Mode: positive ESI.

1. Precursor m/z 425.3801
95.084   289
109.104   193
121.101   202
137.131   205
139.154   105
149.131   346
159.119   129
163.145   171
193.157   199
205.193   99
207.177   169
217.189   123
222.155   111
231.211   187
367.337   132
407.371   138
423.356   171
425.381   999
Neutral losses: H2O to 407.371. Small ions: 121.101 C9H13+. No confident formula. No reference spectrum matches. Retention time: 8.8 min.

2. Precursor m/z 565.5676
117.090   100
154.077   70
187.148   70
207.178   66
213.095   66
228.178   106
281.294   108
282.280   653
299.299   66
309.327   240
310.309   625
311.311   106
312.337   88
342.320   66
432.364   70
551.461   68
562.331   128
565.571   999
No confident formula. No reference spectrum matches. Retention time: 8.8 min.

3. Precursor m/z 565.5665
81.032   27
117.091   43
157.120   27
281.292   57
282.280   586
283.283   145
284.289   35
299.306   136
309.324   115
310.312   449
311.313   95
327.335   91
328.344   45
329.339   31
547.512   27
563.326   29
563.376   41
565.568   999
Likely N-[2-(hexadecanoylamino)ethyl]octadecanamide, CCCCCCCCCCCCCCCCCC(=O)NCCNC(=O)CCCCCCCCCCCCCCC or a close isomer (C36H72N2O2, [M+H]+). Likely class: Fatty Acyls. A better scan would help confirm this. Retention time: 8.9 min.
Peak assignments: m/z 81.032 C5H5O+; m/z 117.091 C6H13O2+; m/z 282.280 C18H36NO+; m/z 299.306 C18H39N2O+; m/z 327.335 C20H43N2O+; m/z 565.568 C36H73N2O2+ (precursor)
Structure candidates for C36H72N2O2 [M+H]+, most likely first: N-[2-(hexadecanoylamino)ethyl]octadecanamide, CCCCCCCCCCCCCCCCCC(=O)NCCNC(=O)CCCCCCCCCCCCCCC, p=0.74; not listed, p=0.26

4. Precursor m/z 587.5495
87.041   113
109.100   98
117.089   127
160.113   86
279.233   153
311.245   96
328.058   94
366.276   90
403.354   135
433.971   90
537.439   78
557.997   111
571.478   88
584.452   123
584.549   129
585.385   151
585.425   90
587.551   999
Best ion formula, uncertain: C36H72N2NaO2+. Another ion of the same compound would help confirm this. Retention time: 8.9 min.

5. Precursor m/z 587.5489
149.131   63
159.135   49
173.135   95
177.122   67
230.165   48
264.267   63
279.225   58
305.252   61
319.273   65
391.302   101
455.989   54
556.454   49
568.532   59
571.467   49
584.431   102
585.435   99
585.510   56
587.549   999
Best ion formula, uncertain: C36H72N2NaO2+. Another ion of the same compound would help confirm this. Retention time: 9.0 min.

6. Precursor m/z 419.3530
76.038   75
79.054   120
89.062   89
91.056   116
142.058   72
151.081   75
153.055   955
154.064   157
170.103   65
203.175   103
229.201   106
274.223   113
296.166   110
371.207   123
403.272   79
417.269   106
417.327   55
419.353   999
Best ion formula, uncertain: C27H47O3+. A better scan would help confirm this. Retention time: 9.0 min.
Peak assignments: m/z 79.054 C6H7+; m/z 153.055 C8H9O3+; m/z 419.353 C27H47O3+ (precursor)

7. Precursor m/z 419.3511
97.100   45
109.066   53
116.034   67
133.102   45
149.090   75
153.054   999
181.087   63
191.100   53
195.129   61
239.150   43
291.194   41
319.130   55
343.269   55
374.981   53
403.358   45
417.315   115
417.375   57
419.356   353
Best ion formula, uncertain: C27H47O3+. Retention time: 9.0 min.
Peak assignments: m/z 153.054 C8H9O3+; m/z 291.194 C18H27O3+; m/z 419.356 C27H47O3+ (precursor)
Structure candidates for C27H46O3 [M+H]+, most likely first: methyl 4-nonadecoxybenzoate, CCCCCCCCCCCCCCCCCCCOc1ccc(C(=O)OC)cc1, p=0.14; not listed, p=0.86

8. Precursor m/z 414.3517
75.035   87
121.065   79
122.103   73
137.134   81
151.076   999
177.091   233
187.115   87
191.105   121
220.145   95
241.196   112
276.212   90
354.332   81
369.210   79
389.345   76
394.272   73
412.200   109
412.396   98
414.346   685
Small ions: 151.076 C9H11O2+, 121.065 C8H9O+. No confident formula. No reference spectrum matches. Retention time: 9.0 min.

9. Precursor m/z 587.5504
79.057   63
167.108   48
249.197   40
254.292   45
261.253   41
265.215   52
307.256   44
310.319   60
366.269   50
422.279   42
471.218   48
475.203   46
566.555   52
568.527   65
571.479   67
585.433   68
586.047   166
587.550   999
Best ion formula, uncertain: C36H72N2NaO2+. Another ion of the same compound would help confirm this. Retention time: 9.0 min.

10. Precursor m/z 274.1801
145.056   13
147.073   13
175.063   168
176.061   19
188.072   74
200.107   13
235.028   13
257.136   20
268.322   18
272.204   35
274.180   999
Best ion formula, uncertain: C17H24NO2+. The call may need more than this one scan. Retention time: 9.0 min.
Peak assignments: m/z 175.063 C10H9NO2+•; m/z 200.107 C13H14NO+; m/z 274.180 C17H24NO2+ (precursor)
Structure candidates for C17H23NO2 [M+H]+, most likely first: 1-hydroxy-2-octylquinolin-4-one, CCCCCCCCc1cc(=O)c2ccccc2n1O, p=0.08; 2-heptyl-1-methoxy-4(1H)-quinolinone, CCCCCCCc1cc(=O)c2ccccc2n1OC, p=0.05; not listed, p=0.87

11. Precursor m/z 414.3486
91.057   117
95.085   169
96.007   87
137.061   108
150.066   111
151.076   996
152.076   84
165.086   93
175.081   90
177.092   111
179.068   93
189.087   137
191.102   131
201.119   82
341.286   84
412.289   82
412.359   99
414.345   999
Small ions: 95.085 C7H11+. No confident formula. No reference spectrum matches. Retention time: 9.0 min.

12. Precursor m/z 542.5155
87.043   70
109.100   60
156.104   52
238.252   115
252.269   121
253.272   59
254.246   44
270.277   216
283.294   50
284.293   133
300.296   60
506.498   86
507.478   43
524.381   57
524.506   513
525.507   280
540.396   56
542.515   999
Best ion formula, uncertain: C33H68NO4+. Retention time: 9.1 min.

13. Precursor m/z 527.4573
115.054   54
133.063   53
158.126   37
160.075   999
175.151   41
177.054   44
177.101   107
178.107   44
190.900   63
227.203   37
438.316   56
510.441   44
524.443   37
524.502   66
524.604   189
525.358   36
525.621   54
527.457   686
[M+H]+ of C34H58N2O2; a weak lead is N-lignoceroyl-5-hydroxytryptamide, CCCCCCCCCCCCCCCCCCCCCCCC(=O)NCCc1c[nH]c2ccc(O)cc12 or something close to it. Likely class: Indoles and derivatives. Retention time: 9.1 min.
Peak assignments: m/z 115.054 C9H7+; m/z 160.075 C10H10NO+; m/z 527.457 C34H59N2O2+ (precursor)
Structure candidates for C34H58N2O2 [M+H]+, most likely first: N-lignoceroyl-5-hydroxytryptamide, CCCCCCCCCCCCCCCCCCCCCCCC(=O)NCCc1c[nH]c2ccc(O)cc12, p=0.52; not listed, p=0.48

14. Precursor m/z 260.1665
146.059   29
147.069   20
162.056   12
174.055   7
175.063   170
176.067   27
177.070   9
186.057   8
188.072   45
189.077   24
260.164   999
Likely formula C16H21NO2 ([M+H]+, ion C16H22NO2+). Retention time: 9.1 min.
Peak assignments: m/z 146.059 C9H8NO+; m/z 174.055 C10H8NO2+; m/z 175.063 C10H9NO2+•; m/z 189.077 C11H11NO2+•; m/z 260.164 C16H22NO2+ (precursor)
Structure candidates for C16H21NO2 [M+H]+, most likely first: 2-heptyl-3-hydroxy-4(1H)-Quinolone, CCCCCCCc1nc2ccccc2c(O)c1O, p=0.32; not listed, p=0.68

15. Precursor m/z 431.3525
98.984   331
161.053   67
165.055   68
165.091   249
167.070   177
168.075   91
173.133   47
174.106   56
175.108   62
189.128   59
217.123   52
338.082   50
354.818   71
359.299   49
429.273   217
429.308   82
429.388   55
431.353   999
Best ion formula, uncertain: C28H47O3+. A better scan would help confirm this. Retention time: 9.1 min.

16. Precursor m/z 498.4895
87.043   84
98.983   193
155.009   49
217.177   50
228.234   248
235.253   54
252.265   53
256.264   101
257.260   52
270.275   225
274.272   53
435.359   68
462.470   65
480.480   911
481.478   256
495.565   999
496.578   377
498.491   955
Neutral losses: H2O to 480.480. Small ions: 87.043 C4H7O2+. No confident formula. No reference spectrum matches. Retention time: 9.1 min.

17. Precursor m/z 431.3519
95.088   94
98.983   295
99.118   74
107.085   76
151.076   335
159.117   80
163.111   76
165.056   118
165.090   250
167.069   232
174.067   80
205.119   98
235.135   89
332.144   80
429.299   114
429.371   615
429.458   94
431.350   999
Best ion formula, uncertain: C28H47O3+. Retention time: 9.1 min.

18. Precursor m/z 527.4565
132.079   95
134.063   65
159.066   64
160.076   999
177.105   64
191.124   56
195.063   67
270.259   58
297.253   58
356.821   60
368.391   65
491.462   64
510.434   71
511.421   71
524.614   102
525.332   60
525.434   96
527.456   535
[M+H]+ of C34H58N2O2; a weak lead is N-lignoceroyl-5-hydroxytryptamide, CCCCCCCCCCCCCCCCCCCCCCCC(=O)NCCc1c[nH]c2ccc(O)cc12 or something close to it. Likely class: Indoles and derivatives. Retention time: 9.1 min.
Peak assignments: m/z 160.076 C10H10NO+; m/z 297.253 C17H33N2O2+; m/z 527.456 C34H59N2O2+ (precursor)
Structure candidates for C34H58N2O2 [M+H]+, most likely first: N-lignoceroyl-5-hydroxytryptamide, CCCCCCCCCCCCCCCCCCCCCCCC(=O)NCCc1c[nH]c2ccc(O)cc12, p=0.52; not listed, p=0.48

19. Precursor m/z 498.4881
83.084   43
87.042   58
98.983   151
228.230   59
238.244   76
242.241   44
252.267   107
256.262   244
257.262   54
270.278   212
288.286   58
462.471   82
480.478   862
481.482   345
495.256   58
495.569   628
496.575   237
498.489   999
Likely formula C31H63NO3 ([M+H]+, ion C31H64NO3+). A better scan would help confirm this. Retention time: 9.1 min.
Peak assignments: m/z 252.267 C17H34N+; m/z 256.262 C16H34NO+; m/z 270.278 C17H36NO+; m/z 480.478 C31H62NO2+; m/z 498.489 C31H64NO3+ (precursor)

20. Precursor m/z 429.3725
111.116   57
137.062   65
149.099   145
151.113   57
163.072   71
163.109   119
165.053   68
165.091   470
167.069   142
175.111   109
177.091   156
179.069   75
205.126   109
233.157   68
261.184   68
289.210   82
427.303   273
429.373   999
Composition C29H49O2+; not identified further. Retention time: 9.1 min.

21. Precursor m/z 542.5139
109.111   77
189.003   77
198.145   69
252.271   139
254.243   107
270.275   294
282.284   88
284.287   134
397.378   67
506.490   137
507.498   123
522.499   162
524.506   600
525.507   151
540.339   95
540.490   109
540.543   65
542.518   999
No confident formula. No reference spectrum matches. Retention time: 9.1 min.

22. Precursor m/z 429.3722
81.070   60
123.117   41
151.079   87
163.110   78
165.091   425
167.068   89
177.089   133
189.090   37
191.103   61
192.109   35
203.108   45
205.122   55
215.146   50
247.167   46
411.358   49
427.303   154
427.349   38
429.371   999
Composition C29H49O2+; not identified further. Retention time: 9.1 min.

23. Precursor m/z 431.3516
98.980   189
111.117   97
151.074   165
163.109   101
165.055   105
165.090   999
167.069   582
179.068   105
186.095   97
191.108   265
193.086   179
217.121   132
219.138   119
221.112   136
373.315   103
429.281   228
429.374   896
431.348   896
Small ions: 111.117 C8H15+. No confident formula. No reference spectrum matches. Retention time: 9.1 min.

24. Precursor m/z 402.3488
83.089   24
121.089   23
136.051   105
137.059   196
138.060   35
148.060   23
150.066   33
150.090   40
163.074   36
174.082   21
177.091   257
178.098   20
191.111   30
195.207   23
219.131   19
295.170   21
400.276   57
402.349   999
Ranked ion formulas (unconfirmed): C23H49NO2P+, score 0.09. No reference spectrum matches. Retention time: 9.2 min.

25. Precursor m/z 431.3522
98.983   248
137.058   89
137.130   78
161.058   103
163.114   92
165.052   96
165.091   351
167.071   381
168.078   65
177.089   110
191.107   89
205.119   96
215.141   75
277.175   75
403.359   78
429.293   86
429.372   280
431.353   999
Best ion formula, uncertain: C28H47O3+. A better scan would help confirm this. Retention time: 9.2 min.

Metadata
Sample origin: Homo sapiens
Instrument: maXis
Study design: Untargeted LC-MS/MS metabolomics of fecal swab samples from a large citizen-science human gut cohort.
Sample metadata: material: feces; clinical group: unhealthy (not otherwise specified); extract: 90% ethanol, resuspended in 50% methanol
Study: AmericanGut3K dataset
Tags: Fecal
MassIVE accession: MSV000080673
